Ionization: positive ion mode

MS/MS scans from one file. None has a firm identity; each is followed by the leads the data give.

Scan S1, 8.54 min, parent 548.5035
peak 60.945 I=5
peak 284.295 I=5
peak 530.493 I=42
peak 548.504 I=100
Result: Ion formula probably C35H66NO3+. Confidence 0.73.
Assigned peaks: 284.295: C18H38NO+ | 530.493: C35H64NO2+ loss of H2O | 548.504: C35H66NO3+ precursor

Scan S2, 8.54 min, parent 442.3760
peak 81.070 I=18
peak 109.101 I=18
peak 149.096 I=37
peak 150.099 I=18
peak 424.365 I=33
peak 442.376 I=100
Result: C30H49O2+; most likely C30H48O2 as [M+H]+. No structure assigned. Likely class: Prenol lipids. The selected precursor is its M+1 isotope peak. Confidence 0.78.

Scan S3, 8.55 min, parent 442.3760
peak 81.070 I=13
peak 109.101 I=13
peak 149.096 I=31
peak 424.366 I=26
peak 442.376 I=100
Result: Composition C30H49O2+; not identified further. The selected precursor is its M+1 isotope peak. Confidence 0.98.
